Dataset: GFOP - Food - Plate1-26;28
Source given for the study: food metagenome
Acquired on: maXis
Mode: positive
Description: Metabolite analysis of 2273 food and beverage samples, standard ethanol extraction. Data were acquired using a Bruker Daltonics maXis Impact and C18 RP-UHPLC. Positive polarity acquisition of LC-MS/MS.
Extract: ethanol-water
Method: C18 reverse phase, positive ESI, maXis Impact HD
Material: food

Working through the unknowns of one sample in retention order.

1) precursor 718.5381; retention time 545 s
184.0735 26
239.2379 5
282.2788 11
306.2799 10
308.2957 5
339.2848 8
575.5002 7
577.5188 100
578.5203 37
Ion formula C39H77NO8P+; adduct and structure open. A better scan would help confirm this.

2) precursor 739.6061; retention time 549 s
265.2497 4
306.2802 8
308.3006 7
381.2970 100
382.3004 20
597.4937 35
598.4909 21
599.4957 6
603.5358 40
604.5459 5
Best ion formula, uncertain: C42H84NaO8+. A better scan would help confirm this.

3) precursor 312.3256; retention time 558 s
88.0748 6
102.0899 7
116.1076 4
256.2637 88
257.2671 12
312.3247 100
Ion formula C20H42NO+; adduct and structure open. A better scan would help confirm this.

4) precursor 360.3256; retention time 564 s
103.0518 5
105.0693 100 C8H9+
106.0722 6
122.0957 20 C8H12N+
256.2614 5 C16H34NO+
360.3283 27
[M+H]+ of C24H41NO; probably C16 0 N-Acyl 2-phenylethylamine, CCCCCCCCCCCCCCCC(=O)NCCc1ccccc1 or a near isomer.
Ranked candidates for C24H41NO [M+H]+: C16 0 N-Acyl 2-phenylethylamine, CCCCCCCCCCCCCCCC(=O)NCCc1ccccc1, p=80%; none of these, p=20%

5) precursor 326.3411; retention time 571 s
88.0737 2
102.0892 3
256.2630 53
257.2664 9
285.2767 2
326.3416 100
Tentative formulas, best first: C21H44NO+, score 0.79. Top candidate: [M+H]+ of C21H43NO. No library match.

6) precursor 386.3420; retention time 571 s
105.0694 100 C8H9+
106.0719 6
122.0953 25 C8H12N+
148.0765 7
386.3404 36 C26H44NO+ precursor
Tentatively the lipid FA 18:1 amide of phenethylamine (C26H43NO, [M+H]+).

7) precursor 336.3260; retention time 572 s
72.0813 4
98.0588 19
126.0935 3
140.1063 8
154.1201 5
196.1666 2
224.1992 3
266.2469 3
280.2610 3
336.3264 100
Neutral losses: C4H8 to 280.2610. Tentative formulas, best first: C22H42NO+, score 0.75. Top candidate: [M+H]+ of C22H41NO. Assuming C22H42NO+: fragments: 280.2610 C18H34NO+, 266.2469 C17H32NO+, 224.1992 C14H26NO+, 140.1063 C8H14NO+, 98.0588 C5H8NO+. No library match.

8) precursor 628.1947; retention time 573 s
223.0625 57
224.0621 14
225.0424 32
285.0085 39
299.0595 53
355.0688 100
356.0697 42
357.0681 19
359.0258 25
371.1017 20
Reads as siloxane background ion.

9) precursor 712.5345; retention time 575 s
231.2107 15
248.2387 8
260.2357 100 C18H30N+
261.2405 25
278.2482 19
514.4662 7
532.4691 29 C34H62NO3+
533.4678 9 C38H61O+
573.4893 14
575.5032 17
Tentatively the lipid HexCer 34:3;O3 (C40H73NO9, [M+H]+).

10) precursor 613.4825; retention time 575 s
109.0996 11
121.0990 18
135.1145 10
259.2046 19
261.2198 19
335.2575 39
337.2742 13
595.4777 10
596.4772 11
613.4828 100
Low-mass fragments fit 109.0996 C8H13+. No formula scored well. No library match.

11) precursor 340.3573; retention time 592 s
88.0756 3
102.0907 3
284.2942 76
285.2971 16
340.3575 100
Neutral losses: C4H8 to 284.2942. Tentative formulas, best first: C22H46NO+, score 0.82. Top candidate: [M+H]+ of C22H45NO. Assuming C22H46NO+: assigned ions: 284.2942 C18H38NO+, 102.0907 C5H12NO+, 88.0756 C4H10NO+. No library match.

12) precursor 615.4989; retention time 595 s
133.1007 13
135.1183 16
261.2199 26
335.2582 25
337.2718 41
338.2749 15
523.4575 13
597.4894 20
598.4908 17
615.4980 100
Ion formula C39H67O5+; adduct and structure open. A better scan would help confirm this.

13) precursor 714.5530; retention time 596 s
250.2517 13 C17H32N+
262.2521 100 C18H32N+
263.2556 20
280.2626 13 C18H34NO+
504.4759 6 C33H62NO2+
516.4785 21
517.4811 9
518.4907 6 C34H64NO2+
534.4881 16
696.5412 7
Tentatively the lipid HexCer 34:2;O3 (C40H75NO9, [M+H]+).

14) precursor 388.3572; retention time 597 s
105.0689 100 C8H9+
106.0717 9
122.0945 23 C8H12N+
284.2952 8
388.3577 48 C26H46NO+ precursor
Tentatively N-(2-phenylethyl)octadecanamide, CCCCCCCCCCCCCCCCCC(=O)NCCc1ccccc1 or a related isomer (C26H45NO, [M+H]+). The candidate was generated in silico. Class: Fatty Acyls.
Ranked candidates for C26H45NO [M+H]+: N-(2-phenylethyl)octadecanamide, CCCCCCCCCCCCCCCCCC(=O)NCCc1ccccc1 (in silico), p=68%; none of these, p=32%

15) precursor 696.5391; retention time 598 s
262.2523 100 C18H32N+
263.2524 18
280.2616 15 C18H34NO+
516.4758 22 C34H62NO2+
597.4824 32 C39H65O4+
598.4922 12 C39H66O4+•
599.5105 12
601.5209 11
693.5261 38
694.5280 15
Tentatively the lipid HexCer 34:3;O2 (C40H73NO8, [M+H]+).

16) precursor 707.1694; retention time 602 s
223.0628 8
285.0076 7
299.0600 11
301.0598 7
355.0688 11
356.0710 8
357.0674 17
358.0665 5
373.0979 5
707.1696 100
Reads as siloxane background ion. A better scan would help confirm this.

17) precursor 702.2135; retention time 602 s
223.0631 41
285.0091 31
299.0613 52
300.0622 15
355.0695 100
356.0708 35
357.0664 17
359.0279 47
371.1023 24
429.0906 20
Reads as siloxane background ion.

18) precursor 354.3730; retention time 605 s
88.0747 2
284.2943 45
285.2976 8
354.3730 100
Tentative formulas, best first: C23H48NO+, score 0.83. Top candidate: [M+H]+ of C23H47NO. Assuming C23H48NO+: peaks explained: 284.2943 C18H38NO+, 88.0747 C4H10NO+. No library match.

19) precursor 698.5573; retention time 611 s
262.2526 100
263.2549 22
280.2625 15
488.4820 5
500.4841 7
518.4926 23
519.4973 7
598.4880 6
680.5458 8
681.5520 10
Best ion formula, uncertain: C40H76NO8+. A better scan would help confirm this.

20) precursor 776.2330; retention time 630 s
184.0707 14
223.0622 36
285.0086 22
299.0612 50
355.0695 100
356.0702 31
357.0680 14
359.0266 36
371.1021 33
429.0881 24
Reads as siloxane background ion.

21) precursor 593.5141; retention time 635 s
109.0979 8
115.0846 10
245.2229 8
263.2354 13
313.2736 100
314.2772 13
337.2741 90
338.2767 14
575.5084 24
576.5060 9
Low-mass fragments fit 115.0846 C5H11N2O+. No formula scored well. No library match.

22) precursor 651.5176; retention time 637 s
339.2489 5 C20H35O4+
395.2742 4 C23H39O5+
396.2844 2 C23H40O5+•
651.5147 100 C39H71O7+ precursor
Best ion formula, uncertain: C39H71O7+.
Ranked candidates for C39H70O7 [M+H]+: CCCCCCCCCCCCCCCC(=O)OCC(OC(=O)CCCCCCCCCCCCCCC)C1OC(=O)C(C)=C1O, p=22%; CCCCCCCCCCCCCCCC(=O)OCC(O)C1(OC(=O)CCCCCCCCCCCCCCC)C(=O)CCC1=O, p=5%; none of these, p=73%

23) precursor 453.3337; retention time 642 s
187.0355 100 C9H8NaO3+
188.0394 10
205.0457 4
453.3353 10 C28H46NaO3+ precursor
Best ion formula, uncertain: C28H46NaO3+.
Ranked candidates for C28H46O3 [M+Na]+: Cc1c(O)cc2c(c1C=O)OC(C)(CCCC(C)CCCC(C)CCCC(C)C)CC2, p=11%; Cc1cc(O)c(C=O)c2c1OC(C)(CCCC(C)CCCC(C)CCCC(C)C)CC2, p=10%; CC(=O)c1c(O)ccc2c1OC(C)(CCCC(C)CCCC(C)CCCC(C)C)CC2, p=6%; CC(=O)c1cc2c(cc1O)OC(C)(CCCC(C)CCCC(C)CCCC(C)C)CC2, p=4%; none of these, p=69%

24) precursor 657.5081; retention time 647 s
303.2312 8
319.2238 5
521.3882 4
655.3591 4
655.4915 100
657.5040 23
Best ion formula, uncertain: C39H70NaO6+. A better scan would help confirm this.

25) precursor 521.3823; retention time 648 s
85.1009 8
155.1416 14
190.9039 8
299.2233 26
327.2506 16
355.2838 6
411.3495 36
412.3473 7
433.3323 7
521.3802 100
Best ion formula, uncertain: C29H54NaO6+. A better scan would help confirm this.

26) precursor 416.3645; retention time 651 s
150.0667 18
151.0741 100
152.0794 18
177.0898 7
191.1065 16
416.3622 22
Tentative formulas, best first: C24H51NO2P+, score 0.08. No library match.

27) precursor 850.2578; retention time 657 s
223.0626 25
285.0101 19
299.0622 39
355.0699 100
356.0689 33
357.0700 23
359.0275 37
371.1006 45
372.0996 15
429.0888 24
Reads as siloxane background ion.

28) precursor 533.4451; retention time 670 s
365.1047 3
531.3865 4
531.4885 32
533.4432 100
Ion formula C34H58N2NaO+; adduct and structure open. This ion alone may not settle the call.

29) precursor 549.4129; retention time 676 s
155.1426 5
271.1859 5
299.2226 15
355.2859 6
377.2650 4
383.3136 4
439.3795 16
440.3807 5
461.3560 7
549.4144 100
Low-mass fragments fit 155.1426 C10H19O+. No formula scored well. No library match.

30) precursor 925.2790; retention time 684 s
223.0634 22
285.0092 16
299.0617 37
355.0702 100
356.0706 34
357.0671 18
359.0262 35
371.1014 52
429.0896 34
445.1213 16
Reads as siloxane background ion.

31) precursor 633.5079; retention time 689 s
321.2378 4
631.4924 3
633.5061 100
Best ion formula, uncertain: C37H70NaO6+.

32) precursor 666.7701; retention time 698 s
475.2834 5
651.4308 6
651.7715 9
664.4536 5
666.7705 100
Reads as inorganic or metal-containing ion. A better scan would help confirm this.

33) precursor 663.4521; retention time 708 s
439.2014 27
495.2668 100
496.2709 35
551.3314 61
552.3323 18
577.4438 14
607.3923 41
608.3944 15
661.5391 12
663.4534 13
Ion formula C42H64O4P+; adduct and structure open.

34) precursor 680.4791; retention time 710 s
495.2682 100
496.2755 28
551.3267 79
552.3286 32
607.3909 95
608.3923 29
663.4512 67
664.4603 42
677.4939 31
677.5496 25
Best ion formula, uncertain: C42H67NO4P+. A better scan would help confirm this.
